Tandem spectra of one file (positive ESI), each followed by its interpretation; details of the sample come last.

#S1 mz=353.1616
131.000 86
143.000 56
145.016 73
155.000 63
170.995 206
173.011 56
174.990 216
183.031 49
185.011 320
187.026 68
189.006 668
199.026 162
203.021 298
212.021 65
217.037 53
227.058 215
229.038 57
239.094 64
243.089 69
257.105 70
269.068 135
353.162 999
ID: Tentative formulas, best first: C16H22FN4O4+ 0.69. Top candidate: [M+H]+ of C16H21FN4O4. Under C16H22FN4O4+: fragments: 269.068 C10H10FN4O4+, 243.089 C9H12FN4O3+, 229.038 C7H6FN4O4+, 227.058 C8H8FN4O3+, 217.037 C6H6FN4O4+, 203.021 C5H4FN4O4+, 199.026 C6H4FN4O3+, 189.006 C4H2FN4O4+, 185.011 C5H2FN4O3+, 173.011 C4H2FN4O3+, 170.995 C4FN4O3+, 155.000 C4FN4O2+. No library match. RT = 15.1 min

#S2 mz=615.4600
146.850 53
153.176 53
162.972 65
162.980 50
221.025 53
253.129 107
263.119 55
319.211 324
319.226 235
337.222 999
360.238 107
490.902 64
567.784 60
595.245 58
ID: Ion formula C36H64NaO6+; adduct and structure open. Another ion of the same compound would help confirm this. Much of the strong signal is not assigned to this ion. RT = 15.1 min

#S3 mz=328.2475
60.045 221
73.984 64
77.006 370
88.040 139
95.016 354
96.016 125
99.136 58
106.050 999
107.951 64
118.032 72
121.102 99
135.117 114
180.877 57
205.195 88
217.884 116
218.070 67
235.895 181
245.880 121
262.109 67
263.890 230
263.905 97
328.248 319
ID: C18H34NO4+; most likely C18H33NO4 as [M+H]+. No structure assigned. RT = 15.2 min

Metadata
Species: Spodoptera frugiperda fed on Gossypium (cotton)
MS platform: Q Exactive
Preparation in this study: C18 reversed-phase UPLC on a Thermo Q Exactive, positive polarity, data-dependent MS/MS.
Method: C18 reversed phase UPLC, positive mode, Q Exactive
Material: larval faeces
Project: Massive Cotton pos gutcontent faeces
